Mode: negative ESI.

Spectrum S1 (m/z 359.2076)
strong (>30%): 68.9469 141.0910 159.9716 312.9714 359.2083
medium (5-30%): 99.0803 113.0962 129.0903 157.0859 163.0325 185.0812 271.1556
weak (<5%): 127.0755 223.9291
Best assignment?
Best ion formula, uncertain: C18H31O7-. Much of the strong signal is not assigned to this ion. Eluted at 1.8 min. Energy setting: 21.5.

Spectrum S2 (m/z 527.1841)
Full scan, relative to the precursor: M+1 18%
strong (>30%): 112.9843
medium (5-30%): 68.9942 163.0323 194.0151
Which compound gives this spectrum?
Best ion formula, uncertain: C25H30F3N2O5S-. Another ion of the same compound would help confirm this. Eluted at 1.8 min. Energy setting: 21.5.

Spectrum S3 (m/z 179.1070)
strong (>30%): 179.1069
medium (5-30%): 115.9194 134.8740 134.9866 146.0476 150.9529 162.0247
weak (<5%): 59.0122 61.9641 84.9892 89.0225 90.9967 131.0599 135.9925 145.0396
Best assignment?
Likely inorganic or metal-containing ion. This scan alone may not settle the call. The spectrum may be mixed. Eluted at 1.8 min. Energy setting: 21.5.

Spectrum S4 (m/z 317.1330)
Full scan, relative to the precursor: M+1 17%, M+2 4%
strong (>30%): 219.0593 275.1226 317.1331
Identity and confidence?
C17H21N2O2S-; most likely C17H22N2O2S as [M-H]-. No structure assigned. Eluted at 1.8 min. Energy setting: 21.5.
Peaks:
  219.0593: C11H11N2OS- (loss of C6H10O)
  275.1226: C15H19N2OS- (loss of C2H2O)
  317.1331: C17H21N2O2S- (precursor)

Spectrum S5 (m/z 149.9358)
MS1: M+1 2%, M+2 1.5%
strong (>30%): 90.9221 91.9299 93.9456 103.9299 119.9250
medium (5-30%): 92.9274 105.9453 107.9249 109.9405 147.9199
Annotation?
Likely inorganic or metal-containing ion. Eluted at 1.8 min. Energy setting: 21.5.

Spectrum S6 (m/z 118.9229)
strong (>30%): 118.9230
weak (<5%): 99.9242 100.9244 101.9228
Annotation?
Likely inorganic or metal-containing ion. Eluted at 1.8 min. Energy setting: 21.5.

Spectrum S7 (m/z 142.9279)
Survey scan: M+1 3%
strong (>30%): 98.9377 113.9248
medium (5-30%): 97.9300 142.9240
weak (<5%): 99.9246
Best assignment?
Likely inorganic or metal-containing ion. Eluted at 1.8 min. Energy setting: 21.5.

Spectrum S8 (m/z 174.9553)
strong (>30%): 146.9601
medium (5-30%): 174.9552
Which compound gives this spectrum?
Likely inorganic or metal-containing ion. Eluted at 1.8 min. Energy setting: 21.5.

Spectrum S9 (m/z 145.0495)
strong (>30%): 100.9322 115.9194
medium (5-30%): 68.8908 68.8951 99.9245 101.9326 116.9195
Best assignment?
Likely inorganic or metal-containing ion. The spectrum may be mixed. Eluted at 1.8 min. Energy setting: 21.5.

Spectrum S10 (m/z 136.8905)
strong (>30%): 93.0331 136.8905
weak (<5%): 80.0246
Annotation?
Likely inorganic or metal-containing ion. This scan alone may not settle the call. The spectrum may be mixed. Eluted at 1.8 min. Energy setting: 21.5.

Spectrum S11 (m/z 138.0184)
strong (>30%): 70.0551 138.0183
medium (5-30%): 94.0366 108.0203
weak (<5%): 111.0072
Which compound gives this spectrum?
Likely inorganic or metal-containing ion. This scan alone may not settle the call. Eluted at 1.8 min. Energy setting: 21.5.

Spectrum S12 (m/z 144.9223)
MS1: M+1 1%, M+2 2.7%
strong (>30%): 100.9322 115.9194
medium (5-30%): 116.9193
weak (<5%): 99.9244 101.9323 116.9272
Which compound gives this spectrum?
Likely inorganic or metal-containing ion. Eluted at 1.8 min. Energy setting: 21.5.

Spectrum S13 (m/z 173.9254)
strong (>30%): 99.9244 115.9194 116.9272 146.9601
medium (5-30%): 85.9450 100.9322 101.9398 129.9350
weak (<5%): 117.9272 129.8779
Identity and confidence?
Likely inorganic or metal-containing ion. Eluted at 1.9 min. Energy setting: 21.5.

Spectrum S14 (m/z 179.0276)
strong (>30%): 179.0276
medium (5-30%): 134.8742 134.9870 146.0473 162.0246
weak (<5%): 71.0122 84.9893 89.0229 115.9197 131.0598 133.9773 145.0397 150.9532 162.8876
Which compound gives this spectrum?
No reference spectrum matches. No formula scored well. Precursor loses H2S to 145.0397. Eluted at 1.9 min. Energy setting: 21.5.

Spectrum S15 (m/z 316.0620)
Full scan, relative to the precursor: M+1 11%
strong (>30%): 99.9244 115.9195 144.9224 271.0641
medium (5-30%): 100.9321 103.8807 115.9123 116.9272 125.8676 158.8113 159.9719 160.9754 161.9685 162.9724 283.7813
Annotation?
Likely inorganic or metal-containing ion. Eluted at 1.9 min. Energy setting: 21.5.

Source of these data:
Organism: Solanum lycopersicum
Acquired on: Thermo Q Exactive Plus Orbitrap
Study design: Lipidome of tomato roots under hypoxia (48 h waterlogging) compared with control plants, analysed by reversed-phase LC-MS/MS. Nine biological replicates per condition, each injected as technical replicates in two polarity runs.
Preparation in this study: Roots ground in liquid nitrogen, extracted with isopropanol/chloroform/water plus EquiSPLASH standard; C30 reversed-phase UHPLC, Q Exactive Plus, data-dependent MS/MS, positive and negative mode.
Method: C30 reversed phase, negative mode
Extract: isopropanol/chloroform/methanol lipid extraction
Material: roots
Treatment: control (no waterlogging)
Strain: Moneymaker
Title: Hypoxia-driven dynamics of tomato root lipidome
